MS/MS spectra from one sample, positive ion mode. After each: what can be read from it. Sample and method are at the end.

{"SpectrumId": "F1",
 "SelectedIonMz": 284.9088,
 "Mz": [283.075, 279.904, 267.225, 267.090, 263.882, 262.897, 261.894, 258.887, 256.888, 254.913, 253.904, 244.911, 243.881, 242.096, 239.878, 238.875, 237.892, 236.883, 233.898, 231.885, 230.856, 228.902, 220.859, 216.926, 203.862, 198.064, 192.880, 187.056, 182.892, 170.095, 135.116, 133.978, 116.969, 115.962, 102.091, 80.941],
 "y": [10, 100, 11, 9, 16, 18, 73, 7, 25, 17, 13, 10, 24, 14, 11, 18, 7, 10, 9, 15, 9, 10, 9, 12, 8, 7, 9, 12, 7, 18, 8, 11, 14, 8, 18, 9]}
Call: Likely inorganic or metal-containing ion. A better scan would help confirm this. Observed at 13.2 min.

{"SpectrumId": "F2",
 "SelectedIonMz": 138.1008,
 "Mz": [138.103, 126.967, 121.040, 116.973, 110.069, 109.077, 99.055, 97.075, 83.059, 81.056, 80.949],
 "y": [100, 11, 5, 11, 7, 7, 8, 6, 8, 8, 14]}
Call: Best ion formula, uncertain: C7H12N3+. A better scan would help confirm this. Observed at 13.3 min.

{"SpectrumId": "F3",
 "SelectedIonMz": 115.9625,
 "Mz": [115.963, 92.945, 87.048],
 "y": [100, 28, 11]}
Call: Likely inorganic or metal-containing ion. A better scan would help confirm this. Observed at 13.4 min.

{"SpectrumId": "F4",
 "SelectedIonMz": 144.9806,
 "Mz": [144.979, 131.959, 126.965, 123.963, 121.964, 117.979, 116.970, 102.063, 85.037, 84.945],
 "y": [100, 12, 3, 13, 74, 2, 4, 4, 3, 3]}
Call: Likely inorganic or metal-containing ion. Observed at 13.4 min.

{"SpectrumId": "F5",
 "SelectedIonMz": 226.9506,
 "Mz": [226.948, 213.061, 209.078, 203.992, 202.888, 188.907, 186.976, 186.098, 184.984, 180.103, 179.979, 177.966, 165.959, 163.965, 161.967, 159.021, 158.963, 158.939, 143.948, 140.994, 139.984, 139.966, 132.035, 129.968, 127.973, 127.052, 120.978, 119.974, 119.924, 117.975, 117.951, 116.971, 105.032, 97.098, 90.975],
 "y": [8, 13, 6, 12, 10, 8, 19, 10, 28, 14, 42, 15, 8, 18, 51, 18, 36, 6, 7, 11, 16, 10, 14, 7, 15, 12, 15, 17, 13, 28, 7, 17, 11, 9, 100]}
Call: Likely inorganic or metal-containing ion. A better scan would help confirm this. Observed at 13.4 min.

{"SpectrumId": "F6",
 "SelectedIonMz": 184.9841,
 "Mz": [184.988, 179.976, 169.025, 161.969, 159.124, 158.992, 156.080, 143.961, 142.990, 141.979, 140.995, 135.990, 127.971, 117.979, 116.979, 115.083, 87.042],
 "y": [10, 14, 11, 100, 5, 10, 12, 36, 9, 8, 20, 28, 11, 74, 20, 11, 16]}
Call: Likely inorganic or metal-containing ion. Observed at 13.4 min.

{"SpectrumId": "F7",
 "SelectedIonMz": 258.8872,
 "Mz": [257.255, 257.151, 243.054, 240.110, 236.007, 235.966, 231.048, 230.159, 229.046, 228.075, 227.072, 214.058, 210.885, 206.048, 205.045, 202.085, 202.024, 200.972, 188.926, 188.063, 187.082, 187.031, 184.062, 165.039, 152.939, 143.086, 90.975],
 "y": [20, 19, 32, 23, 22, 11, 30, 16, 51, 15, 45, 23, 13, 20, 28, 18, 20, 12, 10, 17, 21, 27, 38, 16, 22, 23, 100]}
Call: Precursor loses CH4S to 210.885. Observed at 13.5 min.

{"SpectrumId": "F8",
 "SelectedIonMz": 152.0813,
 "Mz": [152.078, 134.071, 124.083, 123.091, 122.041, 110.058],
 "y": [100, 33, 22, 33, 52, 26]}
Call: Ion C7H10N3O+, likely [M+H]+ of C7H9N3O; structure open. Observed at 13.6 min.

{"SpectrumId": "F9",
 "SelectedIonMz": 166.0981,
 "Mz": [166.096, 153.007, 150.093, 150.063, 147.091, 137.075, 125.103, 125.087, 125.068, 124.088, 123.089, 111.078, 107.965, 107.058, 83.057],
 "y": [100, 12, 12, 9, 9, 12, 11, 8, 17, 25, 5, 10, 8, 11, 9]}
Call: Composition C8H12N3O+; not identified further. A better scan would help confirm this. Observed at 13.7 min.

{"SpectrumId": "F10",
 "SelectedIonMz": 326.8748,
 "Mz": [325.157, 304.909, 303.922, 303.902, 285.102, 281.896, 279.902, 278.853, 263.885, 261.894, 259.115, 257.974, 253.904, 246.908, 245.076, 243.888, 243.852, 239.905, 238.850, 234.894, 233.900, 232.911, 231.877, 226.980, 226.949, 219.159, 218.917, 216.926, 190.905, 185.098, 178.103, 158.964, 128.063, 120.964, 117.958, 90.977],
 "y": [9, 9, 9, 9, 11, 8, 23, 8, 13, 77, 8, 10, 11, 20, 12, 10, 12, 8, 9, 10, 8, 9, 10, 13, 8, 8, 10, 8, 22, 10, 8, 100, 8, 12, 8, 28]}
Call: Reads as salt cluster ion (C2H6O6Cl2Na4K+). A better scan would help confirm this. Observed at 13.8 min.

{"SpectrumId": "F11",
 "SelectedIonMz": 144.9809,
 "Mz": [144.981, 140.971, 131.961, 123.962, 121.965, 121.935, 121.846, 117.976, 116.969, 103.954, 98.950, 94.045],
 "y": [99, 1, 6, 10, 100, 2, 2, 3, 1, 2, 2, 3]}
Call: Likely inorganic or metal-containing ion. Observed at 13.9 min.

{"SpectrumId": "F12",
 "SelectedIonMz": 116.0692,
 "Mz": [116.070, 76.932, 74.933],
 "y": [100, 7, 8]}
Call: Composition C5H10NO2+; not identified further. A better scan would help confirm this. Observed at 14.0 min.

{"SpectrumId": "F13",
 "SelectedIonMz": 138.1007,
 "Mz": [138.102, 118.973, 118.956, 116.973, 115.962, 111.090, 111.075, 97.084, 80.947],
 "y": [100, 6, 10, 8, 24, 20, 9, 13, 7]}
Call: Best ion formula, uncertain: C7H12N3+. A better scan would help confirm this. Observed at 14.0 min.

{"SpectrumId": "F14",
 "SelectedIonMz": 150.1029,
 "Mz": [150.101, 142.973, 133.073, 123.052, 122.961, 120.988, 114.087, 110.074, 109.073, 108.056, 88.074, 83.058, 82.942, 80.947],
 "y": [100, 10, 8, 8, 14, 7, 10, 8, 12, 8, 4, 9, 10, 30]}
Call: Composition C8H12N3+; not identified further. A better scan would help confirm this. Observed at 14.0 min.

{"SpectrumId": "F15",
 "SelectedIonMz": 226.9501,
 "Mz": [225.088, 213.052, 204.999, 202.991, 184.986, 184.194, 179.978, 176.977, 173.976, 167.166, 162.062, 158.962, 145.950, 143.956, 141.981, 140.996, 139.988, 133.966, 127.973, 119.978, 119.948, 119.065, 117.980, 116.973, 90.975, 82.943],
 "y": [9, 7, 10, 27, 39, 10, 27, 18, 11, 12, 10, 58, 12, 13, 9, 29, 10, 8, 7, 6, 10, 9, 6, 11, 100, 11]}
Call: Likely inorganic or metal-containing ion. A better scan would help confirm this. Observed at 14.1 min.

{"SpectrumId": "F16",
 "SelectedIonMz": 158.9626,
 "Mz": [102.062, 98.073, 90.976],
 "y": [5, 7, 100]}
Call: Reads as salt cluster ion (C2H2O4Na3+). A better scan would help confirm this. Observed at 14.1 min.

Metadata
Source: Citrus sinensis
Instrument: maXis 4G
Preparation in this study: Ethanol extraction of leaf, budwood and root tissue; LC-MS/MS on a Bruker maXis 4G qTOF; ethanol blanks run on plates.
Disease rating: 3
Extract: ethanol
Strain: Valencia scion
Genotype: rootstock Swingle
Setting: orchard grove
Material: Roots
Dataset: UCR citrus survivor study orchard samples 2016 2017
